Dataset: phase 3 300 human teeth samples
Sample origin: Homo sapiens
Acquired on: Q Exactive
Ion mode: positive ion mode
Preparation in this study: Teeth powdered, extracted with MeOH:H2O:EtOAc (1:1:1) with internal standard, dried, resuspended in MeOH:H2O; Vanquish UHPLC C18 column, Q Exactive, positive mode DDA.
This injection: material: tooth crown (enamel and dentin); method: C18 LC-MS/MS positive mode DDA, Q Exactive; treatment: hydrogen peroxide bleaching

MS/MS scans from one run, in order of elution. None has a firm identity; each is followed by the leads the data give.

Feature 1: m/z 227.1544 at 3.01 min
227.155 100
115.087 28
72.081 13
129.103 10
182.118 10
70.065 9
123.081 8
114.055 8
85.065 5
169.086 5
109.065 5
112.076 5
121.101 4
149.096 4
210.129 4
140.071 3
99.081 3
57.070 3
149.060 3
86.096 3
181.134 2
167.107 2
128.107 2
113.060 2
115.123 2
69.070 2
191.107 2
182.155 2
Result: Tentative composition C15H19N2+. This scan alone may not settle the call.

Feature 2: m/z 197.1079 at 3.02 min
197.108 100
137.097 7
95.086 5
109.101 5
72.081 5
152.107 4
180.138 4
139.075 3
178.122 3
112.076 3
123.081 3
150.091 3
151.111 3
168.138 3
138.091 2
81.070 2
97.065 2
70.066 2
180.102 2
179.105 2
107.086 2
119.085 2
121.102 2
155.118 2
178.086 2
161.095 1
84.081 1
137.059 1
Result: Tentative composition C13H13N2+. Another ion of the same compound would help confirm this.

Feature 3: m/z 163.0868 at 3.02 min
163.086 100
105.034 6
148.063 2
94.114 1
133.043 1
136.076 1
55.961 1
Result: C9H11N2O+; most likely C9H10N2O as [M+H]+. No structure assigned. (p = 0.90).
Peak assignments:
163.086 precursor
148.063 C8H8N2O+•
136.076 C8H10NO+ (HCN lost)
105.034 C7H5O+ (C2H6N2 lost)
Possible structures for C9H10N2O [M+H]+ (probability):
1,3-dimethylbenzimidazol-2-one, Cn1c(=O)n(C)c2ccccc21, p=0.08
2-hydrazinylidene-1-phenylpropan-1-one, CC(=NN)C(=O)c1ccccc1, p=0.05
other, p=0.87

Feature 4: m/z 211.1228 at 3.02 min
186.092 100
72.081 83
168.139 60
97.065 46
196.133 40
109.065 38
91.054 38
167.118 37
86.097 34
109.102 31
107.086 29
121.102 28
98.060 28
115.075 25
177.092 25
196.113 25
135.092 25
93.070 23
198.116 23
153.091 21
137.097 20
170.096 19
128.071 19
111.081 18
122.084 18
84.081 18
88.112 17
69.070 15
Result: Tentative composition C14H15N2+. Another ion of the same compound would help confirm this. Some main peaks are unassigned, so the spectrum may be mixed.

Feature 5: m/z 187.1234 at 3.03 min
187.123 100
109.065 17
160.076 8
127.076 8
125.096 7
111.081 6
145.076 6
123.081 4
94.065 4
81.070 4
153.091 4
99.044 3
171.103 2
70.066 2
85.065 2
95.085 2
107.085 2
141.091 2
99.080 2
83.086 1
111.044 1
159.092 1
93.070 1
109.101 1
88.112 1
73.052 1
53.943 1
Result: Tentative composition C12H15N2+. Another ion of the same compound would help confirm this.

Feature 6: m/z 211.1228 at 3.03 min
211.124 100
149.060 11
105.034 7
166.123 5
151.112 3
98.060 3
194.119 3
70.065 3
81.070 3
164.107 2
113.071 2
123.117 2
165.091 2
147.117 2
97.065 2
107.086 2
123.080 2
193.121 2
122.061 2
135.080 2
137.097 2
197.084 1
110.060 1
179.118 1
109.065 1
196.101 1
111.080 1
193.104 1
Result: Tentative composition C14H15N2+. Another ion of the same compound would help confirm this.

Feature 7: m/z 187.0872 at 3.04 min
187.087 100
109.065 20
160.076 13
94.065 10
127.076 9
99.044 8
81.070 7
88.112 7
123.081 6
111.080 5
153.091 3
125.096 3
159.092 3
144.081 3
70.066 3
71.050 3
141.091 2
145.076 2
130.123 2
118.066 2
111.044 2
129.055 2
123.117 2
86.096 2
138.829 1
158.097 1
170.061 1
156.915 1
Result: Ion formula C11H11N2O+; adduct and structure open. This scan alone may not settle the call.

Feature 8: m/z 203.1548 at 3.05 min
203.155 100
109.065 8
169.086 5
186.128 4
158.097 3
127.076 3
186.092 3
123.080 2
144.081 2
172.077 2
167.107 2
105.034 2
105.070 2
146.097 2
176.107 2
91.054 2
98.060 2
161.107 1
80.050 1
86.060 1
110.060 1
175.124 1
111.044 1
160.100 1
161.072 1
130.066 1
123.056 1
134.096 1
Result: Tentative composition C13H19N2+. This scan alone may not settle the call.

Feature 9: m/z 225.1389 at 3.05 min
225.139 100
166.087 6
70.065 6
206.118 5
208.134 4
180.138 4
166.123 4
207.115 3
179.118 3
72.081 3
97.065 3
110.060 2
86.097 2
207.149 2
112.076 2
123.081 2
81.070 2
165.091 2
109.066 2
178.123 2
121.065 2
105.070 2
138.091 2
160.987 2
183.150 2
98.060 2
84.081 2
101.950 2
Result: Small ions: 105.070 C8H9+, 86.097 C5H12N+, 81.070 C6H9+, 72.081 C4H10N+. Often a marker: 86.097 (leucine or isoleucine immonium); isomers are possible. Formula: undetermined. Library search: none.

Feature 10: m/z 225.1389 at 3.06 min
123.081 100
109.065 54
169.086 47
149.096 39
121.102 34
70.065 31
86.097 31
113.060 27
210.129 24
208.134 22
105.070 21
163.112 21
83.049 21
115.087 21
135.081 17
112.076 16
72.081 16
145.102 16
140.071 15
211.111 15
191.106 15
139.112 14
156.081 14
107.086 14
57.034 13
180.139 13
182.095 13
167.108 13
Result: Small ions: 156.081 C11H10N+, 145.102 C11H13+, 105.070 C8H9+, 86.097 C5H12N+, 72.081 C4H10N+. Often a marker: 86.097 (leucine or isoleucine immonium); isomers are possible. Formula: undetermined. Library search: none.

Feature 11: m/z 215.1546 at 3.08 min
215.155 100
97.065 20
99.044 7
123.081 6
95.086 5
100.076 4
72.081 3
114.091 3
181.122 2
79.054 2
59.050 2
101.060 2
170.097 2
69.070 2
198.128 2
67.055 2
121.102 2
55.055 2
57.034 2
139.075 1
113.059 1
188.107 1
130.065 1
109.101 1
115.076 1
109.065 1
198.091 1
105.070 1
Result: Ion formula C14H19N2+; adduct and structure open. This scan alone may not settle the call.

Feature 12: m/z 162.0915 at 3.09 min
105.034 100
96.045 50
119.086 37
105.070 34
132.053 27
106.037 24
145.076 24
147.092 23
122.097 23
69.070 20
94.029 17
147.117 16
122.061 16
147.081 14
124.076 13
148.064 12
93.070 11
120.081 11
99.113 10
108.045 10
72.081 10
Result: C10H12NO+; most likely C10H11NO as [M+H]+. No structure assigned. (p = 0.75).
Peak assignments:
124.076 C7H10NO+ (C3H2 lost)
122.061 C7H8NO+ (C3H4 lost)
120.081 C8H10N+ (C2H2O lost)
119.086 C9H11+ (HNCO lost)
108.045 C6H6NO+ (C4H6 lost)
105.070 C8H9+ (C2H3NO lost)
105.034 C7H5O+ (C3H7N lost)
96.045 C5H6NO+ (C5H6 lost)
94.029 C5H4NO+ (C5H8 lost)
93.070 C7H9+ (C3H3NO lost)
69.070 C5H9+ (C5H3NO lost)

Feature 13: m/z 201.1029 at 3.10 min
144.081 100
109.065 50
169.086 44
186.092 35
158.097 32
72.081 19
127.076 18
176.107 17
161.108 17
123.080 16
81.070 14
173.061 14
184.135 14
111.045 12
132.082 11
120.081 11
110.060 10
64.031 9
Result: C12H13N2O+; most likely C12H12N2O as [M+H]+. No structure assigned. This scan alone may not settle the call. (p = 0.77).
Peak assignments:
158.097 C11H12N+ (HNCO lost)
144.081 C10H10N+ (C2H3NO lost)
132.082 C9H10N+ (C3H3NO lost)
123.080 C8H11O+ (C4H2N2 lost)
120.081 C8H10N+ (C4H3NO lost)
110.060 C6H8NO+ (C6H5N lost)
109.065 C7H9O+ (C5H4N2 lost)
81.070 C6H9+

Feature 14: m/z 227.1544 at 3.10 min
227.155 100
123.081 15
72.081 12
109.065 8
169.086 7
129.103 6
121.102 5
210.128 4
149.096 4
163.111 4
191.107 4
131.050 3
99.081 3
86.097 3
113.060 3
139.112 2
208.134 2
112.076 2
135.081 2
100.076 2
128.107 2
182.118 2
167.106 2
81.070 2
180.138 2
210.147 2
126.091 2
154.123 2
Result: C15H19N2+; most likely C15H18N2 as [M+H]+. No structure assigned.

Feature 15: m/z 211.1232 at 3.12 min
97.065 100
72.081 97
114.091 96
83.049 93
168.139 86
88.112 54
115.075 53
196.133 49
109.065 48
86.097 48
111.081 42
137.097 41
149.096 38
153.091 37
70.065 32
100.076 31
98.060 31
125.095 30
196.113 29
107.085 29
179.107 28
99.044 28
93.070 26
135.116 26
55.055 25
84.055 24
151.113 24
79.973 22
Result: Tentative composition C14H15N2+. This scan alone may not settle the call. Some main peaks are unassigned, so the spectrum may be mixed.

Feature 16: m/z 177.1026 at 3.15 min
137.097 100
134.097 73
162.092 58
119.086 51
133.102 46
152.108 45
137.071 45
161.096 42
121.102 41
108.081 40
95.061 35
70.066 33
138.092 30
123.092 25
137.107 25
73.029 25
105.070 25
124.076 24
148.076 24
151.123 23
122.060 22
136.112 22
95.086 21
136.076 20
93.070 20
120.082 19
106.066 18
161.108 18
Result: Tentative composition C10H13N2O+. (p = 0.75).
Peak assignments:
148.076 C9H10NO+ (CH3N lost)
138.092 C8H12NO+ (C2HN lost)
137.097 C9H13O+ (CN2 lost)
137.071 C7H9N2O+ (C3H4 lost)
136.076 C8H10NO+ (C2H3N lost)
134.097 C9H12N+ (HNCO lost)
124.076 C7H10NO+ (C3H3N lost)
123.092 C7H11N2+ (C3H2O lost)
122.060 C7H8NO+ (C3H5N lost)
121.102 C9H13+ (CN2O lost)
120.082 C8H10N+ (C2H3NO lost)
119.086 C9H11+ (CH2N2O lost)
108.081 C7H10N+ (C3H3NO lost)
106.066 C7H8N+ (C3H5NO lost)
105.070 C8H9+ (C2H4N2O lost)
95.086 C7H11+ (C3H2N2O lost)
95.061 C5H7N2+ (C5H6O lost)
93.070 C7H9+ (C3H4N2O lost)
70.066 C4H8N+

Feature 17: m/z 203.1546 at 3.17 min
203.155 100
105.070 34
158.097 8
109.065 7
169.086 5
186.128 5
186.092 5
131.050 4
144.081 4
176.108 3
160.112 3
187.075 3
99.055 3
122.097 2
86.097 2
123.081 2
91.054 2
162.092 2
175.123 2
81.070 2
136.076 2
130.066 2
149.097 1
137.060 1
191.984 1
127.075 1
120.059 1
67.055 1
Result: Tentative composition C13H19N2+. (p = 0.82).
Peak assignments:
203.155 precursor
186.128 C13H16N+ (NH3 lost)
175.123 C11H15N2+ (C2H4 lost)
160.112 C11H14N+ (C2H5N lost)
158.097 C11H12N+ (C2H7N lost)
144.081 C10H10N+ (C3H9N lost)
130.066 C9H8N+ (C4H11N lost)
122.097 C8H12N+ (C5H7N lost)
105.070 C8H9+ (C5H10N2 lost)
91.054 C7H7+
86.097 C5H12N+
81.070 C6H9+

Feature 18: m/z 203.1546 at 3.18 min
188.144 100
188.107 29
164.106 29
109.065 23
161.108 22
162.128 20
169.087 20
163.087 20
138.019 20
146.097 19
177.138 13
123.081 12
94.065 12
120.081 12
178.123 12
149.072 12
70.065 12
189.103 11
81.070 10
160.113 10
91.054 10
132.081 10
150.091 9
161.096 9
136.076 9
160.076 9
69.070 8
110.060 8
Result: Tentative composition C13H19N2+. This scan alone may not settle the call.

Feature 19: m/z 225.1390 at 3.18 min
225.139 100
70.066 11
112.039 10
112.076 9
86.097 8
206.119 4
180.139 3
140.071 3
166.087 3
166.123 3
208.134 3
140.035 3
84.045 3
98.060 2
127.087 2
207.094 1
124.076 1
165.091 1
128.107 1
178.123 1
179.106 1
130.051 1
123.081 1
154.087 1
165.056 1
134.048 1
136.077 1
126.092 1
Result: Small ions: 86.097 C5H12N+. Often a marker: 86.097 (leucine or isoleucine immonium); isomers are possible. Formula: undetermined. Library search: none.
